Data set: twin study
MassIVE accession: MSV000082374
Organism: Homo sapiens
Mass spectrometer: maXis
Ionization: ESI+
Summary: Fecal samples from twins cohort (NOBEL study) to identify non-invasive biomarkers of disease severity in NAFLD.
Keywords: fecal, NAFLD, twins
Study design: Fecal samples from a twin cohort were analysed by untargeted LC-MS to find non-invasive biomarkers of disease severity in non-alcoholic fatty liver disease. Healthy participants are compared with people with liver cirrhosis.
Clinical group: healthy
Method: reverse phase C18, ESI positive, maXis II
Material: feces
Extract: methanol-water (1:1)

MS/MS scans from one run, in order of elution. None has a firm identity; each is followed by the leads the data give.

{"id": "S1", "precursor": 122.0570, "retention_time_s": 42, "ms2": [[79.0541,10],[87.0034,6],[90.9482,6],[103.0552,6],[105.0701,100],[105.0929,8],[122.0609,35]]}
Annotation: Formula: undetermined. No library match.

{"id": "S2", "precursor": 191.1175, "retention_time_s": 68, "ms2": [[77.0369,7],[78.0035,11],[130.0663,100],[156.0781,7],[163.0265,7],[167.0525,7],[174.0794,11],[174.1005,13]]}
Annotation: The ion is C11H15N2O+. This scan alone may not settle the call.

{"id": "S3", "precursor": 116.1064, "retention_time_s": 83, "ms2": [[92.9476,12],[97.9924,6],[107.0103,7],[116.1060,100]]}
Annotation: Ion formula probably C6H14NO+.

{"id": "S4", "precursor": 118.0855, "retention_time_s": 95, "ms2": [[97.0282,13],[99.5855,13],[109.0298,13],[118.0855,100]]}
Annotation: Ion formula probably C5H12NO2+. This ion alone may not settle the call.

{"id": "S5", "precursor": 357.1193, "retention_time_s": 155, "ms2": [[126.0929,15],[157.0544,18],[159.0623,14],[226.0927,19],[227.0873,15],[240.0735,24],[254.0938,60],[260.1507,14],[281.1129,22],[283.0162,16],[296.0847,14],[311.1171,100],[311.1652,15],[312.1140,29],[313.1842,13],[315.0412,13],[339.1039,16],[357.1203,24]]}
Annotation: Formula: undetermined. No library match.

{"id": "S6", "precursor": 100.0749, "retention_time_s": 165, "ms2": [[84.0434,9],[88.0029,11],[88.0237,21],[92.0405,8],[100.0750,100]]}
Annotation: Ion formula probably C5H10NO+. Possibly formed in the source.

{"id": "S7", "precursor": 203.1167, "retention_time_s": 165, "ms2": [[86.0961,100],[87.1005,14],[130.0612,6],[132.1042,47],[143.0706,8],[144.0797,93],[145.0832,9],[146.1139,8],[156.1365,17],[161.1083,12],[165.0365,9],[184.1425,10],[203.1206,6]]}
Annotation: Ion C12H15N2O+, likely [M+H]+ of C12H14N2O; structure open.

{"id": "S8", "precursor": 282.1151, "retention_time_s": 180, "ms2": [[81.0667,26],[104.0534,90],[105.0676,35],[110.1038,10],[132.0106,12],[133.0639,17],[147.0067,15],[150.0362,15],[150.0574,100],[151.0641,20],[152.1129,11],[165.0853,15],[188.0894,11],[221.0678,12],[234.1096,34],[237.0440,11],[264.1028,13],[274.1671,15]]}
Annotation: Ion C14H20NO3S+, likely [M+H]+ of C14H19NO3S; structure open. Class: Carboxylic acids and derivatives. Estimated probability 0.83.
Fragment ions: 264.1028: C14H18NO2S+ loss of H2O; 150.0574: C5H12NO2S+; 150.0362: C8H8NS+; 133.0639: C9H9O+; 132.0106: C4H6NO2S+; 104.0534: C4H10NS+

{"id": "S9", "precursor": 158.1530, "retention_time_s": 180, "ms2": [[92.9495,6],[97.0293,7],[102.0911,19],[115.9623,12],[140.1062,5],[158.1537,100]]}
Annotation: Ion formula probably C9H20NO+. This scan alone may not settle the call.

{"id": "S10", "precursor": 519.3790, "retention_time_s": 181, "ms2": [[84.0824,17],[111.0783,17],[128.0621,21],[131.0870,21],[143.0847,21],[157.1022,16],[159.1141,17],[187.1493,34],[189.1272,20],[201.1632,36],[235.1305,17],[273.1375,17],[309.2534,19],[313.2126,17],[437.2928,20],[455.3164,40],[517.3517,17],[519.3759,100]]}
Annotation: Ion formula probably C30H51N2O5+. This scan alone may not settle the call.

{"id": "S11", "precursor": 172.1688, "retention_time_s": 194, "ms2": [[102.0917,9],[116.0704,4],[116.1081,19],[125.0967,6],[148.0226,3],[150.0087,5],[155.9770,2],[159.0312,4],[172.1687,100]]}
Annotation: Ion C10H22NO+, likely [M+H]+ of C10H21NO; structure open.

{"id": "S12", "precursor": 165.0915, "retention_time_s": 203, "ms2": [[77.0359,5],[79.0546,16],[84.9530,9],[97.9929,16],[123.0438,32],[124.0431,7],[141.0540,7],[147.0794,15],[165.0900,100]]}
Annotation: Ion C10H13O2+, likely [M+H]+ of C10H12O2; structure open. This scan alone may not settle the call. Estimated probability 0.89.
Chance of each structure for C10H12O2 [M+H]+: 27% 4-(4-Hydroxyphenyl)butan-2-one, CC(=O)CCc1ccc(O)cc1; 4% 4-Isopropylbenzoic acid, CC(C)c1ccc(C(=O)O)cc1; 3% 2-[(E)-but-2-en-2-yl]benzene-1,4-diol, CC=C(C)c1cc(O)ccc1O; 66% something else
Fragment ions: 165.0900: C10H13O2+ (precursor); 147.0794: C10H11O+ loss of H2O; 123.0438: C7H7O2+ loss of C3H6; 79.0546: C6H7+ loss of C4H6O2

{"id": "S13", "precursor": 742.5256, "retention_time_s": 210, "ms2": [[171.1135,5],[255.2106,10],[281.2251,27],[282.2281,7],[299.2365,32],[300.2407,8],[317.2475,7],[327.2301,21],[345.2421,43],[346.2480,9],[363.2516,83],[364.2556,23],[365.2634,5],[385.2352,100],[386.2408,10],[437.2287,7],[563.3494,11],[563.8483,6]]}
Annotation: Ion formula probably C44H72NO8+. This ion alone may not settle the call. Estimated probability 0.58.
Fragment ions: 385.2352: C24H33O4+; 363.2516: C22H35O4+; 345.2421: C22H33O3+; 327.2301: C22H31O2+; 317.2475: C21H33O2+; 299.2365: C21H31O+; 281.2251: C21H29+; 255.2106: C19H27+

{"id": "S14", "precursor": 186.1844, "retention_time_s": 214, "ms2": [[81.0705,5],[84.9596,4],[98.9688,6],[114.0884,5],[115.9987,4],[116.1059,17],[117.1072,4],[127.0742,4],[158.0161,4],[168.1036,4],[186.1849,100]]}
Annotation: Ion C11H24NO+, likely [M+H]+ of C11H23NO; structure open.

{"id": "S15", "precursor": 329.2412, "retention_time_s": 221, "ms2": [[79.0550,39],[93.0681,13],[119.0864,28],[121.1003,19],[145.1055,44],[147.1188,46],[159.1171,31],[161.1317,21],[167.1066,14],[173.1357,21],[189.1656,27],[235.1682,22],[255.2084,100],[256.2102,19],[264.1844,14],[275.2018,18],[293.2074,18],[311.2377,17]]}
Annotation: Small ions: 121.1003 C9H13+. Formula: undetermined. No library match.

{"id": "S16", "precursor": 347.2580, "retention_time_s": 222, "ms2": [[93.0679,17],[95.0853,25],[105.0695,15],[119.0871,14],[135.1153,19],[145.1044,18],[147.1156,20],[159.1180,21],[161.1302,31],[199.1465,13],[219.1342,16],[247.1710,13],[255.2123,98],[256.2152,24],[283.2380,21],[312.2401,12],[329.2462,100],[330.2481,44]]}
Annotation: The ion is C22H35O3+. This scan alone may not settle the call.

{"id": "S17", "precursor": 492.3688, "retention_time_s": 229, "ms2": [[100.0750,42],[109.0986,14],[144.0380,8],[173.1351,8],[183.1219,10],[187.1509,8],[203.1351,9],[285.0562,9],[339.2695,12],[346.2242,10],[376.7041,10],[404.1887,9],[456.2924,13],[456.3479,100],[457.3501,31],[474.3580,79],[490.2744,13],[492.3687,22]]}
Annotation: Ion C29H50NO5+, likely [M+H]+ of C29H49NO5; structure open. Estimated probability 0.75.
Chance of each structure for C29H49NO5 [M+H]+: 10% CC(CCC(=O)NCCCCC(=O)O)C1CCC2C3CC(O)C4CC(O)CCC4(C)C3CCC12C (in silico); 3% COC(=O)C(C)CNC(=O)CCC(C)C1CCC2C3C(O)CC4CC(O)CCC4(C)C3CCC12C; 3% CCOC(=O)CCNC(=O)CCC(C)C1CCC2C3C(O)CC4CC(O)CCC4(C)C3CCC12C; 84% something else
Fragment ions: 492.3687: C29H50NO5+ (precursor); 474.3580: C29H48NO4+ loss of H2O; 456.3479: C29H46NO3+ loss of 2 H2O; 100.0750: C5H10NO+

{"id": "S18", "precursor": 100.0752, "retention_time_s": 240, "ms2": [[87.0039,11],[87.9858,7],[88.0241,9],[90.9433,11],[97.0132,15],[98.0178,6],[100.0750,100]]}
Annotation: Ion formula probably C5H10NO+.

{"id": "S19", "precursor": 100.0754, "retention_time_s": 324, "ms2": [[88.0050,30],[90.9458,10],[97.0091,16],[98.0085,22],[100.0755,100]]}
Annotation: Ion formula probably C5H10NO+.

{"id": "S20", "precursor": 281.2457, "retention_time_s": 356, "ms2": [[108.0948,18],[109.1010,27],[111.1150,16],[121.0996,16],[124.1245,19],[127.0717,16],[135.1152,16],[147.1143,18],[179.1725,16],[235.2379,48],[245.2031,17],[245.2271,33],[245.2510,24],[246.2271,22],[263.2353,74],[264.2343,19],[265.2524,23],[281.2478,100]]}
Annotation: Ion formula probably C18H33O2+.

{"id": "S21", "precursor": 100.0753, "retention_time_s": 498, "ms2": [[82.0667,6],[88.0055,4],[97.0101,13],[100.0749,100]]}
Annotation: Ion formula probably C5H10NO+.
